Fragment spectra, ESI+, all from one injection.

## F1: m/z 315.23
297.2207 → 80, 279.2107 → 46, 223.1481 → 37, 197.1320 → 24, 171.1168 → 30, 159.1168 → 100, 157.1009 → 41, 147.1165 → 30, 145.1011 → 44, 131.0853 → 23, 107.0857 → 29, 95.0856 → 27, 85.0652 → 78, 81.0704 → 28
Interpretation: By mass alone: 171.1168 C13H15+, 157.1009 C12H13+, 131.0853 C10H11+, 107.0857 C8H11+, 95.0856 C7H11+, 85.0652 C5H9O+, 81.0704 C6H9+. Formula: undetermined. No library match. Elutes at 239 s.

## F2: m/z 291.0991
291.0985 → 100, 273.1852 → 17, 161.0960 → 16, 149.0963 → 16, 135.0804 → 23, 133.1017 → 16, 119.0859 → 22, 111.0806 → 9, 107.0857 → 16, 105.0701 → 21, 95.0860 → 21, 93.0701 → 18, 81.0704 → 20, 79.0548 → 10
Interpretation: By mass alone: 149.0963 C10H13O+, 135.0804 C9H11O+, 119.0859 C9H11+, 111.0806 C7H11O+, 107.0857 C8H11+, 105.0701 C8H9+, 95.0860 C7H11+, 93.0701 C7H9+, 81.0704 C6H9+, 79.0548 C6H7+. Formula: undetermined. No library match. Elutes at 237 s.

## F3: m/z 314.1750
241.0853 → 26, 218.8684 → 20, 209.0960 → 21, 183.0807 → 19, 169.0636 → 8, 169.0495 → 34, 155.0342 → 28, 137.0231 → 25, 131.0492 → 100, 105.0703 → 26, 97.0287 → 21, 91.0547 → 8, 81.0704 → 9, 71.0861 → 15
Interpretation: By mass alone: 105.0703 C8H9+, 97.0287 C5H5O2+, 91.0547 C7H7+, 81.0704 C6H9+, 71.0861 C5H11+. Formula: undetermined. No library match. Elutes at 237 s.

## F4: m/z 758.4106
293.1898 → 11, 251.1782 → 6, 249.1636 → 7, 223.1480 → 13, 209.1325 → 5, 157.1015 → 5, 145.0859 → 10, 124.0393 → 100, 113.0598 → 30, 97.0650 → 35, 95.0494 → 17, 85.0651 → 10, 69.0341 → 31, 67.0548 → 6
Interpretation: By mass alone: 157.1015 C12H13+, 124.0393 C6H6NO2+, 113.0598 C6H9O2+, 97.0650 C6H9O+, 95.0494 C6H7O+, 85.0651 C5H9O+, 69.0341 C4H5O+, 67.0548 C5H7+. Formula: undetermined. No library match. Elutes at 239 s.

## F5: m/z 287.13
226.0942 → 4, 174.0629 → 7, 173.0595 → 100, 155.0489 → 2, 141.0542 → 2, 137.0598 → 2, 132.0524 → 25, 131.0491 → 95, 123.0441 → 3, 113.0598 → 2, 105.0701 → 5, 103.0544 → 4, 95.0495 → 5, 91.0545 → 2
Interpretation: By mass alone: 95.0495 C6H7O+. Formula: undetermined. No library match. Elutes at 225 s.

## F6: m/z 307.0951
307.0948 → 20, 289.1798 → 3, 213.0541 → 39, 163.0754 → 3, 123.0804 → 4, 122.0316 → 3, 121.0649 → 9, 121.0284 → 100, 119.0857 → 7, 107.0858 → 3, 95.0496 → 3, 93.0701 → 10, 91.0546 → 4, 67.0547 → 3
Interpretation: By mass alone: 121.0649 C8H9O+, 119.0857 C9H11+, 93.0701 C7H9+. Formula: undetermined. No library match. Elutes at 230 s.

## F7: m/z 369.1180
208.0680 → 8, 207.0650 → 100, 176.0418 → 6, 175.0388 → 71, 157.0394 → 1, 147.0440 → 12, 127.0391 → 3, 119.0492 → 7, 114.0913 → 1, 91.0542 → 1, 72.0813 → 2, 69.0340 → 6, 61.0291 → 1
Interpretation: By mass alone: 69.0340 C4H5O+. Formula: undetermined. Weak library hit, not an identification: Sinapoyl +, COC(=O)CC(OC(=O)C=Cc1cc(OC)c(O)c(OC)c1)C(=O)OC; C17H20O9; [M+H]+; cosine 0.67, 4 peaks. Elutes at 225 s.

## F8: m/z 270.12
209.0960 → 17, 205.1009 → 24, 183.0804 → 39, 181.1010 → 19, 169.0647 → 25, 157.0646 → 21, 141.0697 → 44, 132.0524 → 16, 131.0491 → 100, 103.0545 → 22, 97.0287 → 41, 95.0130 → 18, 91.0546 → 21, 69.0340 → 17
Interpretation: Ion C17H17O3+, likely [M+H]+ of C17H16O3; structure open. What was isolated is the M+1 isotope of that ion. Elutes at 237 s.

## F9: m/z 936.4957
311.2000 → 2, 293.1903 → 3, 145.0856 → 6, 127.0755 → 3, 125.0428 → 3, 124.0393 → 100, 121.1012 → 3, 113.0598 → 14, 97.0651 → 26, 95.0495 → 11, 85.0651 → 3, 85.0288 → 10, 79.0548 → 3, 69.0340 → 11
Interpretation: By mass alone: 124.0393 C6H6NO2+, 113.0598 C6H9O2+, 97.0651 C6H9O+, 95.0495 C6H7O+, 85.0288 C4H5O2+, 69.0340 C4H5O+. Formula: undetermined. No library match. Elutes at 236 s.

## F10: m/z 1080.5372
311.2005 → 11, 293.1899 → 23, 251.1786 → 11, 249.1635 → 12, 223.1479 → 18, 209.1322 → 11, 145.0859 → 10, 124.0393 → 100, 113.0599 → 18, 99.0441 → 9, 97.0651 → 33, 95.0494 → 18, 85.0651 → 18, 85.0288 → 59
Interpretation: By mass alone: 124.0393 C6H6NO2+, 113.0599 C6H9O2+, 99.0441 C5H7O2+, 97.0651 C6H9O+, 95.0494 C6H7O+, 85.0651 C5H9O+, 85.0288 C4H5O2+. Formula: undetermined. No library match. Elutes at 239 s.

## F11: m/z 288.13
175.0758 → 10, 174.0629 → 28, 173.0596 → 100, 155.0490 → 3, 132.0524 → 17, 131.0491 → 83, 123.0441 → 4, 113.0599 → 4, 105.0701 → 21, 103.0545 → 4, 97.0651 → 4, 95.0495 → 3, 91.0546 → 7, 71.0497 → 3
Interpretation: Formula: undetermined. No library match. Elutes at 226 s.

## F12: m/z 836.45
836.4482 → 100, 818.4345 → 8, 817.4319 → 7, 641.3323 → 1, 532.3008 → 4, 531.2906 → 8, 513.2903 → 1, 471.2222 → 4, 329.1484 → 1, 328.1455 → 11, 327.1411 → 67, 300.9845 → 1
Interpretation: Ion C42H68NaO15+, likely [M+Na]+ of C42H68O15; structure open. What was isolated is the M+1 isotope of that ion. Elutes at 232 s.

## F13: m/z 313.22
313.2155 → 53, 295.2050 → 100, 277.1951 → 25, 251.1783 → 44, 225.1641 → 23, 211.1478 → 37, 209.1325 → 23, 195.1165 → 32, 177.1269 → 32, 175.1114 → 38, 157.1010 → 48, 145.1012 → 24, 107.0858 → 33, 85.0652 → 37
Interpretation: By mass alone: 107.0858 C8H11+, 85.0652 C5H9O+. Formula: undetermined. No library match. Elutes at 239 s.

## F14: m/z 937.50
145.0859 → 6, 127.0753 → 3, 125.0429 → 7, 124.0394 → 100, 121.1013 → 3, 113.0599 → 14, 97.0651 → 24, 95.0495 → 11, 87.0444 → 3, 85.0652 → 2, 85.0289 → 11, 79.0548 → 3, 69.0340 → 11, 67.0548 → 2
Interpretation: By mass alone: 124.0394 C6H6NO2+, 113.0599 C6H9O2+, 97.0651 C6H9O+, 95.0495 C6H7O+, 85.0289 C4H5O2+, 69.0340 C4H5O+. Formula: undetermined. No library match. Elutes at 237 s.

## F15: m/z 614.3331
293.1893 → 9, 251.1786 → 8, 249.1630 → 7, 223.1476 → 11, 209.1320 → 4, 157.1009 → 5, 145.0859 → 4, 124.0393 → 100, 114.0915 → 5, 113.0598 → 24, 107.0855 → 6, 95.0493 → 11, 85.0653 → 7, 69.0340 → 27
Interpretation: By mass alone: 124.0393 C6H6NO2+, 113.0598 C6H9O2+, 107.0855 C8H11+, 95.0493 C6H7O+, 85.0653 C5H9O+, 69.0340 C4H5O+. Formula: undetermined. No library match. Elutes at 238 s.

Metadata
Species: Euphorbiaceae
MS platform: Q-Exactive Plus
Preparation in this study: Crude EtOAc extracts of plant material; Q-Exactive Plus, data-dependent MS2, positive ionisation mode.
Setting: New Caledonia
Method: Q-Exactive Plus, ddMS2, positive mode
Extract: ethyl acetate
Material: plant crude extract
Title: New Caledonian Euphorbiaceae part1
